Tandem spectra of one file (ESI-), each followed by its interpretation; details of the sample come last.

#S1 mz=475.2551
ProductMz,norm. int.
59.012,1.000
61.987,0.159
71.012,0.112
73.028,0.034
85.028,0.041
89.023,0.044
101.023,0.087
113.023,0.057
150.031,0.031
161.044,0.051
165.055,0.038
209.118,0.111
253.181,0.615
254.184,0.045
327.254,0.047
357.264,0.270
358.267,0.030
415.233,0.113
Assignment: Ion formula probably C23H39O10-. CE 27.5.

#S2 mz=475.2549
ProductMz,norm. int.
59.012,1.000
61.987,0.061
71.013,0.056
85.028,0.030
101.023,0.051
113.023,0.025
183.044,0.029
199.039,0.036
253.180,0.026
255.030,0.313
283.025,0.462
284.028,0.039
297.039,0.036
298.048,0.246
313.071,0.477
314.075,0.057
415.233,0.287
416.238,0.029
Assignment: Ion formula probably C23H39O10-. CE 27.5.

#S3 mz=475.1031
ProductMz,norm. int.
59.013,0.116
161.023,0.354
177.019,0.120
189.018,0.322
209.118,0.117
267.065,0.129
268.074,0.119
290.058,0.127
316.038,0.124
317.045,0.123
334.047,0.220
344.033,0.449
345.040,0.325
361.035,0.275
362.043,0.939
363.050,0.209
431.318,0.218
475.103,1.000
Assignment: Ion formula probably C26H19O9-. Estimated probability 0.54. CE 27.5.
Assigned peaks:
177.019: C9H5O4-
268.074: C16H12O4-•
290.058: C18H10O4-•
475.103: C26H19O9- precursor

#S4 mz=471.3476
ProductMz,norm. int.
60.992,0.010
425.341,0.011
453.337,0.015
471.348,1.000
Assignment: The ion is C30H47O4-. CE 27.5.

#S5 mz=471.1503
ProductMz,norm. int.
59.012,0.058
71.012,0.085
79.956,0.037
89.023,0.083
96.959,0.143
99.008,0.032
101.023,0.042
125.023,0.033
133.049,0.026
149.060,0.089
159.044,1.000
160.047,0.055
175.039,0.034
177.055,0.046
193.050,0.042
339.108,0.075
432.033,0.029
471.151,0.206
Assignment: Reads as metal adduct ion. Estimated probability 0.55. CE 27.5.

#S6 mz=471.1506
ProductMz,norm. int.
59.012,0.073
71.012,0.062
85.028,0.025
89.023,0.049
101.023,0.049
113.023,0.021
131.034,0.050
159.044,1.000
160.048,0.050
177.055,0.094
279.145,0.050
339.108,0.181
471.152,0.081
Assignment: Reads as metal adduct ion. Estimated probability 0.55. CE 27.5.

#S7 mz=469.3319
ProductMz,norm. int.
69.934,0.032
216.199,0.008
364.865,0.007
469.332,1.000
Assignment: Ion formula probably C30H45O4-. CE 27.5.

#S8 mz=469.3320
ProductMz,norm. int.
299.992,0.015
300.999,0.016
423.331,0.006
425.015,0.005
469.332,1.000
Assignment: Ion formula probably C30H45O4-. CE 27.5.

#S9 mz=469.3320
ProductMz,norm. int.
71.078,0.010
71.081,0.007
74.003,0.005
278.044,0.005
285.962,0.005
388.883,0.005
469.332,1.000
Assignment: Ion formula probably C30H45O4-. CE 27.5.

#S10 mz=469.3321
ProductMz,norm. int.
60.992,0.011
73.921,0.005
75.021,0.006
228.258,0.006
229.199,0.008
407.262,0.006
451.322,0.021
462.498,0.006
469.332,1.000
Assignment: The ion is C30H45O4-. CE 27.5.

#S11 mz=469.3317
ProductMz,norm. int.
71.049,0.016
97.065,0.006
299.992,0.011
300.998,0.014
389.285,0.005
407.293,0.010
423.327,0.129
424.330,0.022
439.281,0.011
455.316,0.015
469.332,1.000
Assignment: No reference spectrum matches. Candidate ion formulas, none certain: C22H49N2O6S- (score 0.15, explains 41%). Mass differences fit CH2O2 to 423.327. CE 27.5.

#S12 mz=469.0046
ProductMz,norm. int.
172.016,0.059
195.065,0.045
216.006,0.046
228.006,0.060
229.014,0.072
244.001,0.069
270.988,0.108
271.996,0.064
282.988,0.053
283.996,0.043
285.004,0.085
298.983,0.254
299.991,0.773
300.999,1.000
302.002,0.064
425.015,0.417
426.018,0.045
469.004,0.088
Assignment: [M-H]- of C21H10O13; a weak lead is Valoneic acid dilactone, O=C(O)c1cc(O)c(O)c(O)c1Oc1cc2c(=O)oc3c(O)c(O)cc4c(=O)oc(c1O)c2c34 or something close to it. Estimated probability 0.50. CE 27.5.
Chance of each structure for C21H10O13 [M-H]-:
Valoneic acid dilactone, O=C(O)c1cc(O)c(O)c(O)c1Oc1cc2c(=O)oc3c(O)c(O)cc4c(=O)oc(c1O)c2c34 (0.26)
O=C(O)c1cc(Oc2cc3c(=O)oc4c(O)c(O)cc5c(=O)oc(c2O)c3c45)c(O)c(O)c1O (0.05)
Sanguisorbic acid dilactone, O=C(O)c1cc(O)c(O)c(Oc2c(O)c(=O)c3oc(O)c4cc(O)c(=O)c5oc(O)c2c3c45)c1 (0.04)
none of these (0.65)

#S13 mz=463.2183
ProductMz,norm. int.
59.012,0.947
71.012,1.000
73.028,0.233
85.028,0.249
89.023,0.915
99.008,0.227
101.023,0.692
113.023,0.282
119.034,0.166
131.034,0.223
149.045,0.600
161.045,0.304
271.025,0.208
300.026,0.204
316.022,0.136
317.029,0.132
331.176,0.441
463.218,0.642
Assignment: Ion formula probably C21H35O11-. This spectrum alone may not be enough to confirm it. CE 27.5.

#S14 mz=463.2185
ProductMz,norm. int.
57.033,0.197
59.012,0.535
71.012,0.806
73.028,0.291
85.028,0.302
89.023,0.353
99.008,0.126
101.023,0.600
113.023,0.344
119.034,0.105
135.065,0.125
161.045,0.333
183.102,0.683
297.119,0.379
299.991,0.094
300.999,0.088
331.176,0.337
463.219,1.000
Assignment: Ion formula probably C21H35O11-. This spectrum alone may not be enough to confirm it. CE 27.5.

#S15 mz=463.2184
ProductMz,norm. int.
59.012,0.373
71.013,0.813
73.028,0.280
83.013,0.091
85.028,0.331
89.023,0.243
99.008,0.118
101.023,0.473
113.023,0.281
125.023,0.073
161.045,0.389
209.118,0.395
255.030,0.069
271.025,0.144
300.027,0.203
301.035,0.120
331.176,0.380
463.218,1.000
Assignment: Ion formula probably C21H35O11-. This spectrum alone may not be enough to confirm it. CE 27.5.

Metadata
Source given for the study: Carya illinoinensis
Mass spectrometer: Q Exactive
Study: Reference metabolome of Carya illinoinensis, several tissues, redundant spectra removed
